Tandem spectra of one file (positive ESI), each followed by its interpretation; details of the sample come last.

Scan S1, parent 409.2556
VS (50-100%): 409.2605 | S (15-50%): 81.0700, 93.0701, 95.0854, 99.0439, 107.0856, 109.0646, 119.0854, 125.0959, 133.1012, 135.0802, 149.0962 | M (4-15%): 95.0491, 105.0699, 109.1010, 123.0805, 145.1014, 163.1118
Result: Low-mass fragments fit 163.1118 C11H15O+, 149.0962 C10H13O+, 145.1014 C11H13+, 135.0802 C9H11O+, 133.1012 C10H13+, 125.0959 C8H13O+, 123.0805 C8H11O+, 119.0854 C9H11+, 109.1010 C8H13+, 109.0646 C7H9O+, 107.0856 C8H11+, 105.0699 C8H9+, 99.0439 C5H7O2+, 95.0854 C7H11+, 95.0491 C6H7O+, 93.0701 C7H9+, 81.0700 C6H9+. Ranked ion formulas (unconfirmed): C21H36F3O4+ (100% of fragment height); C21H38NaO6+ (100% of fragment height). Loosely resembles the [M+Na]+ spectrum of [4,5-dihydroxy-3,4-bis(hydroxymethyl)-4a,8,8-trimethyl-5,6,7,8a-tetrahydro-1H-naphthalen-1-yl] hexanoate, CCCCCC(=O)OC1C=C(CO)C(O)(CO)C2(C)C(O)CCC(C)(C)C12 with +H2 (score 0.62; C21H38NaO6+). RT = 303 s

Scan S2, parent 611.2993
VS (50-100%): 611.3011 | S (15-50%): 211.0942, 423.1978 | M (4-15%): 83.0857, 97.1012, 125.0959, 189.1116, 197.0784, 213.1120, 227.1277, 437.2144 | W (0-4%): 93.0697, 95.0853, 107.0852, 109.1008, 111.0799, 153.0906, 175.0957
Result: Low-mass fragments fit 125.0959 C8H13O+, 109.1008 C8H13+, 107.0852 C8H11+, 97.1012 C7H13+, 95.0853 C7H11+, 93.0697 C7H9+, 83.0857 C6H11+. RT = 303 s

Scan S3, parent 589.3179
VS (50-100%): 97.1012 [C7H13+], 125.0960 [C8H13O+], 189.1122 [C9H17O4+], 227.1280 [C12H19O4+] | S (15-50%): 79.0544 [C6H7+], 83.0857 [C6H11+], 107.0855 [C8H11+], 111.0805 [C7H11O+], 139.0754 [C8H11O2+], 153.0909 [C9H13O2+], 171.1019 [C9H15O3+], 175.0966 [C8H15O4+], 203.1064 [C13H15O2+], 213.1121 [C11H17O4+], 383.2060 [C20H31O7+], 397.2229 [C21H33O7+ (C8H16O5 lost)], 401.2164 [C20H33O8+ (C9H16O4 lost)] | M (4-15%): 553.2983 [C29H45O10+ (2 H2O lost)]
Result: Tentative composition C29H49O12+. RT = 303 s

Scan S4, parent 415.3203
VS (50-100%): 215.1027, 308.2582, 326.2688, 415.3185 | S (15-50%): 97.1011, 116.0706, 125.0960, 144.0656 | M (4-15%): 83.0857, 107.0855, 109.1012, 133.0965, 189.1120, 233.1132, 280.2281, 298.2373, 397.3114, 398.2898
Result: Low-mass fragments fit 144.0656 C6H10NO3+, 133.0965 C5H13N2O2+, 125.0960 C8H13O+, 116.0706 C5H10NO2+, 109.1012 C8H13+, 107.0855 C8H11+, 97.1011 C7H13+, 83.0857 C6H11+. RT = 303 s

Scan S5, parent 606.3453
VS (50-100%): 125.0961 [C8H13O+], 189.1120 [C9H17O4+], 227.1277 [C12H19O4+] | S (15-50%): 83.0856 [C6H11+], 97.1011 [C7H13+], 107.0855 [C8H11+], 111.0805 [C7H11O+], 153.0909 [C9H13O2+], 175.0963 [C8H15O4+], 213.1120 [C11H17O4+], 245.1381 [C12H21O5+], 383.2060 [C20H31O7+], 397.2224 [C21H33O7+], 401.2164 [C20H33O8+], 415.2325 [C21H35O8+ (C8H17NO4 lost)], 553.2982 [C29H45O10+ (2 H2O + NH3 lost)], 571.3102 [C29H47O11+ (H2O + NH3 lost)] | M (4-15%): 157.0859 [C8H13O3+]
Result: Tentative composition C29H52NO12+. RT = 304 s

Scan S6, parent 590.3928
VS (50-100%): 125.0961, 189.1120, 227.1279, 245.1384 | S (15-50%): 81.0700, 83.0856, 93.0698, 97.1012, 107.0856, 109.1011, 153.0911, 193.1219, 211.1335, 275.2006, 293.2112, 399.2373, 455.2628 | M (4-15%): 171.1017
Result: Low-mass fragments fit 171.1017 C9H15O3+, 125.0961 C8H13O+, 109.1011 C8H13+, 107.0856 C8H11+, 97.1012 C7H13+, 93.0698 C7H9+, 83.0856 C6H11+, 81.0700 C6H9+. RT = 304 s

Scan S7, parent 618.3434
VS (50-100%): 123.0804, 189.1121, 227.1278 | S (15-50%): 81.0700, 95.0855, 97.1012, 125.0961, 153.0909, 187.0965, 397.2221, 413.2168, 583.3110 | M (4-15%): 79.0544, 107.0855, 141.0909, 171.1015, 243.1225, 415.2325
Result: Low-mass fragments fit 171.1015 C9H15O3+, 141.0909 C8H13O2+, 125.0961 C8H13O+, 123.0804 C8H11O+, 107.0855 C8H11+, 97.1012 C7H13+, 95.0855 C7H11+, 81.0700 C6H9+, 79.0544 C6H7+. RT = 305 s

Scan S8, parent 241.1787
VS (50-100%): 81.0700 [C6H9+ (C8H16O3 lost)], 93.0699 [C7H9+ (C7H16O3 lost)], 149.1325 [C11H17+ (C3H8O3 lost)] | S (15-50%): 79.0544 [C6H7+ (C8H18O3 lost)], 83.0857 [C6H11+ (C8H14O3 lost)], 91.0544 [C7H7+ (C7H18O3 lost)], 95.0856 [C7H11+ (C7H14O3 lost)], 97.0646 [C6H9O+ (C8H16O2 lost)], 107.0855 [C8H11+ (C6H14O3 lost)], 117.0699 [C9H9+ (C5H16O3 lost)], 121.1011 [C9H13+ (C5H12O3 lost)], 131.0855 [C10H11+ (C4H14O3 lost)], 133.1012, 135.1169 [C10H15+ (C4H10O3 lost)], 159.1169 [C12H15+ (C2H10O3 lost)], 177.1272 [C12H17O+ (C2H8O2 lost)], 195.1379 [C12H19O2+ (C2H6O lost)] | M (4-15%): 200.2373
Result: Tentatively the lipid FA 12:2;O ethyl ester (C14H24O3, [M+H]+). Confidence 0.58. RT = 306 s

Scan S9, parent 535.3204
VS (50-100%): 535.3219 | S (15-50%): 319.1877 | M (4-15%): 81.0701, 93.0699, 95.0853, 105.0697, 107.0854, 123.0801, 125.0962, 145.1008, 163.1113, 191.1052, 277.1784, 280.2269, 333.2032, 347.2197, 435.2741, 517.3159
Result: Low-mass fragments fit 145.1008 C11H13+, 125.0962 C8H13O+, 123.0801 C8H11O+, 107.0854 C8H11+, 105.0697 C8H9+, 95.0853 C7H11+, 93.0699 C7H9+, 81.0701 C6H9+. RT = 307 s

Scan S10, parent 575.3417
VS (50-100%): 97.1012 [C7H13+], 125.0961 [C8H13O+], 189.1121 [C9H17O4+], 227.1278 [C12H19O4+] | S (15-50%): 83.0857 [C6H11+], 107.0855 [C8H11+], 153.0909 [C9H13O2+], 171.1016 [C9H15O3+], 245.1383 [C12H21O5+], 369.2273 [C20H33O6+], 387.2378 [C20H35O7+ (C9H16O4 lost)], 415.2323 [C21H35O8+ (C8H16O3 lost)], 539.3210 [C29H47O9+ (2 H2O lost)], 557.3321 [C29H49O10+ (H2O lost)] | M (4-15%): 79.0544 [C6H7+], 81.0700 [C6H9+], 143.1067 [C8H15O2+], 397.2220 [C21H33O7+ (C8H18O4 lost)]
Result: Tentative composition C29H51O11+. RT = 308 s

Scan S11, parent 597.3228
VS (50-100%): 597.3227 [C29H50NaO11+ (precursor)] | S (15-50%): 409.2192 [C20H34NaO7+ (C9H16O4 lost)] | M (4-15%): 97.1011 [C7H13+], 107.0854 [C8H11+], 125.0960 [C8H13O+], 183.0996 [C8H16NaO3+], 189.1120 [C9H17O4+], 211.0940 [C9H16NaO4+], 227.1276 [C12H19O4+], 437.2127 [C21H34NaO8+ (C8H16O3 lost)] | W (0-4%): 79.0543 [C6H7+], 81.0700 [C6H9+], 83.0854 [C6H11+], 93.0695 [C7H9+], 109.0646 [C7H9O+], 249.1094 [C12H18NaO4+], 353.2290 [C18H34NaO5+], 387.2361
Result: Tentative composition C29H50NaO11+. RT = 308 s

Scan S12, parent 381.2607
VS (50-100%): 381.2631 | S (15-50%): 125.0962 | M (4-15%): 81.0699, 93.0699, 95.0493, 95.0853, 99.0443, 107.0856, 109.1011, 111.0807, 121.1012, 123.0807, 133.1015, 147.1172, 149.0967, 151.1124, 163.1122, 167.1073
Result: Low-mass fragments fit 163.1122 C11H15O+, 149.0967 C10H13O+, 147.1172 C11H15+, 133.1015 C10H13+, 125.0962 C8H13O+, 123.0807 C8H11O+, 121.1012 C9H13+, 111.0807 C7H11O+, 109.1011 C8H13+, 107.0856 C8H11+, 99.0443 C5H7O2+, 95.0853 C7H11+, 95.0493 C6H7O+, 93.0699 C7H9+, 81.0699 C6H9+. RT = 309 s

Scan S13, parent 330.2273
VS (50-100%): 76.0395 [C2H6NO2+], 266.2116 [C16H28NO2+ (CH2O2 + H2O lost)] | S (15-50%): 83.0856 [C6H11+], 182.1172 [C10H16NO2+ (C7H16O3 lost)], 196.1329 [C11H18NO2+ (C6H14O3 lost)], 238.2163 [C15H28NO+ (C2H4O4 lost)], 294.2072 [C17H28NO3+ (2 H2O lost)] | M (4-15%): 93.0698 [C7H9+], 95.0854 [C7H11+], 97.1013 [C7H13+], 109.1011 [C8H13+], 121.1012 [C9H13+], 129.0658, 135.1167 [C10H15+ (C7H17NO5 lost)], 154.0864 [C8H12NO2+ (C9H20O3 lost)], 168.1020 [C9H14NO2+ (C8H18O3 lost)], 191.1791 [C14H23+ (C3H9NO5 lost)], 210.1498
Result: Tentatively the lipid FA 15:1;O2 amide of glycine (C17H31NO5, [M+H]+). Confidence 0.50. RT = 309 s

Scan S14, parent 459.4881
VS (50-100%): 230.2479 [C14H32NO+], 259.1288 | M (4-15%): 144.0654, 187.1077, 188.0917, 277.1393, 298.2377, 298.2740, 342.2642 | W (0-4%): 95.0855, 99.0441, 107.0853, 116.0705, 125.0960, 127.1117, 212.2371, 241.1181, 369.2751
Result: Tentative composition C28H63N2O2+. A better scan would help confirm this. Confidence 0.76. RT = 309 s

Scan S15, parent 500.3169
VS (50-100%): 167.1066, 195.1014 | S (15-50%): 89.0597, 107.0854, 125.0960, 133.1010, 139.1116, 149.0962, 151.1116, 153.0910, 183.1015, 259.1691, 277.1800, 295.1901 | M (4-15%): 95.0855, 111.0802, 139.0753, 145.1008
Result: Low-mass fragments fit 151.1116 C10H15O+, 149.0962 C10H13O+, 145.1008 C11H13+, 139.1116 C9H15O+, 133.1010 C10H13+, 125.0960 C8H13O+, 111.0802 C7H11O+, 107.0854 C8H11+, 95.0855 C7H11+, 89.0597 C4H9O2+. Commonly read as 89.0597 (polyethylene glycol unit), though other structures fit. RT = 310 s

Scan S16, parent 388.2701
VS (50-100%): 93.0699 [C7H9+], 299.2774 | S (15-50%): 91.0543 [C7H7+], 111.0804 [C7H11O+], 327.2722 | M (4-15%): 81.0701 [C6H9+], 95.0491 [C6H7O+], 95.0856 [C7H11+], 133.0648 [C9H9O+], 167.1064 [C10H15O2+], 187.1074, 188.1114, 226.2159 [C14H28NO+ (C6H10O5 lost)], 227.2204, 279.1955 [C17H27O3+ (C3H11NO3 lost)], 298.2735 [C18H36NO2+ (C2H2O4 lost)], 326.2697 [C19H36NO3+ (CH2O3 lost)], 353.2336 [C20H33O5+ (H2O + NH3 lost)]
Result: Tentative composition C20H38NO6+. A better scan would help confirm this. Confidence 0.87. RT = 310 s

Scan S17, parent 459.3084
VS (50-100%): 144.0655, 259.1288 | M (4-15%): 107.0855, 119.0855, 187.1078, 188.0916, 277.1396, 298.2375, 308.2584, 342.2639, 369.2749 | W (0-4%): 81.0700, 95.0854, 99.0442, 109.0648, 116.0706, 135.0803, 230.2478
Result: Low-mass fragments fit 144.0655 C6H10NO3+, 119.0855 C9H11+. RT = 312 s

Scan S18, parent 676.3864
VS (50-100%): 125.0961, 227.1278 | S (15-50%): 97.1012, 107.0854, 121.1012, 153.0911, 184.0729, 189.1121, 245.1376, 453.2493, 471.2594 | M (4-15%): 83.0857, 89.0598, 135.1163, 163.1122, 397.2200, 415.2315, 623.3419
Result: Low-mass fragments fit 163.1122 C11H15O+, 135.1163 C10H15+, 125.0961 C8H13O+, 121.1012 C9H13+, 107.0854 C8H11+, 97.1012 C7H13+, 89.0598 C4H9O2+, 83.0857 C6H11+. RT = 313 s

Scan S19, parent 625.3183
VS (50-100%): 625.3189 [C30H50NaO12+ (precursor)] | S (15-50%): 211.0940 [C9H16NaO4+], 437.2144 [C21H34NaO8+ (C9H16O4 lost)] | M (4-15%): 97.1012 [C7H13+], 125.0961 [C8H13O+], 189.1120 [C9H17O4+], 227.1277 [C12H19O4+] | W (0-4%): 81.0700 [C6H9+], 83.0855 [C6H11+], 93.0697, 95.0853, 107.0854 [C8H11+], 121.1008, 135.0802 [C9H11O+], 153.0908 [C9H13O2+], 171.1014 [C9H15O3+], 249.1098 [C12H18NaO4+], 415.2315
Result: Tentative composition C30H50NaO12+. RT = 313 s

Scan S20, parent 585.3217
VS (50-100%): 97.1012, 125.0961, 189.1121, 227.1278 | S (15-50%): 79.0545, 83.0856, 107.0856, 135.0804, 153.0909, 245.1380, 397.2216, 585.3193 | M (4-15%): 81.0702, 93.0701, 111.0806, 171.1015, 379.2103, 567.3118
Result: Neutral losses: H2O to 567.3118. Ranked ion formulas (unconfirmed): C37H45O6+ (93% of fragment height). Assuming C37H45O6+: fragments: 567.3118 C37H43O5+, 379.2103 C21H31O6+, 245.1380 C12H21O5+, 227.1278 C12H19O4+, 189.1121 C9H17O4+, 171.1015 C9H15O3+, 153.0909 C9H13O2+, 135.0804 C9H11O+, 125.0961 C8H13O+, 111.0806 C7H11O+, 107.0856 C8H11+, 97.1012 C7H13+, 93.0701 C7H9+, 83.0856 C6H11+, 81.0702 C6H9+, 79.0545 C6H7+. RT = 313 s

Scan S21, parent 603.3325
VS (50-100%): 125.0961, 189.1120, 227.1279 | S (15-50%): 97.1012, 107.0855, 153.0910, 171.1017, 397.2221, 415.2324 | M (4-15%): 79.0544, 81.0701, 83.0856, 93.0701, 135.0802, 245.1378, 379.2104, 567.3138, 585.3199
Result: Low-mass fragments fit 171.1017 C9H15O3+, 135.0802 C9H11O+, 125.0961 C8H13O+, 107.0855 C8H11+, 97.1012 C7H13+, 93.0701 C7H9+, 83.0856 C6H11+, 81.0701 C6H9+, 79.0544 C6H7+. RT = 314 s

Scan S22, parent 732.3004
VS (50-100%): 177.0546 [C10H9O3+] | S (15-50%): 137.0596 [C8H9O2+], 145.0284 [C9H5O2+] | M (4-15%): 117.0336 [C8H5O+], 203.1058 [C13H15O2+] | W (0-4%): 89.0386, 97.1010, 107.0854, 117.0543, 123.0806, 125.0960, 149.0598, 151.0755, 163.0753, 189.0907, 227.1282, 247.0605, 327.1589
Result: [M+NH4]+ of C40H42O12; best candidate, uncertain: COc1cc(C=CC(=O)OCC(Cc2ccc(O)c(OC)c2)C(COC(=O)C=Cc2ccc(O)c(OC)c2)Cc2ccc(O)c(OC)c2)ccc1O. Confidence 0.64. RT = 315 s.
Chance of each structure for C40H42O12 [M+NH4]+: COc1cc(C=CC(=O)OCC(Cc2ccc(O)c(OC)c2)C(COC(=O)C=Cc2ccc(O)c(OC)c2)Cc2ccc(O)c(OC)c2)ccc1O 0.64 | COc1ccc(C=CC(=O)OCC(Cc2ccc(O)c(OC)c2)C(COC(=O)C=Cc2ccc(O)c(OC)c2)Cc2ccc(O)c(OC)c2)cc1O 0.07 | something else 0.29

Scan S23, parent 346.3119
VS (50-100%): 91.0542 [C7H7+], 346.3105 [C23H40NO+ (precursor)] | S (15-50%): 119.0855 [C9H11+], 254.2477 [C16H32NO+ (C7H8 lost)] | M (4-15%): 172.9427, 190.9533, 341.1303 | W (0-4%): 81.0699, 93.0697, 95.0854, 99.0440, 107.0853, 109.1010, 127.1116, 154.9320, 183.1746, 211.2055, 226.2162 [C14H28NO+ (C9H12 lost)]
Result: C23H40NO+; most likely C23H39NO as [M+H]+. No structure assigned. Confidence 0.85. RT = 316 s.
Chance of each structure: CC(C)CCC1(CCNC(C)Cc2ccccc2)CCOC(C)(C)C1 as [M+H]+ (in silico) 0.08 | CC(=O)CCCCCCCCCCCC[N+](C)(C)Cc1ccccc1 as [M]+ 0.07 | something else 0.85

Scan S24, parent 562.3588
VS (50-100%): 95.0855 [C7H11+], 97.1012 [C7H13+], 125.0960 [C8H13O+], 189.1120 [C9H17O4+], 227.1277 [C12H19O4+], 385.2218 [C20H33O7+ (C8H19NO3 lost)], 527.3216 [C28H47O9+ (H2O + NH3 lost)] | S (15-50%): 79.0542 [C6H7+], 83.0857 [C6H11+], 107.0854 [C8H11+], 109.1012 [C8H13+], 153.0911 [C9H13O2+], 175.0969 [C8H15O4+], 245.1380 [C12H21O5+], 355.2108 [C19H31O6+], 357.2260 [C19H33O6+], 369.2273 [C20H33O6+ (C8H19NO4 lost)], 387.2379 [C20H35O7+ (C8H17NO3 lost)]
Result: Tentative composition C28H52NO10+. RT = 316 s

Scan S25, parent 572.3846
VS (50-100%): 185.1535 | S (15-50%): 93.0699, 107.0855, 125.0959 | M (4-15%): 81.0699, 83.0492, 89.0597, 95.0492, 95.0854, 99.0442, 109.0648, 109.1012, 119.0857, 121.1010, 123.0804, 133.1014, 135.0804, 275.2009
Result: Low-mass fragments fit 135.0804 C9H11O+, 133.1014 C10H13+, 125.0959 C8H13O+, 123.0804 C8H11O+, 121.1010 C9H13+, 119.0857 C9H11+, 109.1012 C8H13+, 109.0648 C7H9O+, 107.0855 C8H11+, 99.0442 C5H7O2+, 95.0854 C7H11+, 95.0492 C6H7O+, 93.0699 C7H9+, 89.0597 C4H9O2+, 83.0492 C5H7O+, 81.0699 C6H9+. Ranked ion formulas (unconfirmed): C34H55NO4P+ (100% of fragment height). RT = 316 s

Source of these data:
Source given for the study: Homo sapiens
Mass spectrometer: Q Exactive
Extract: ethanol
Material: surface swab
Setting: house
Study: Homechem LCMS data
Repository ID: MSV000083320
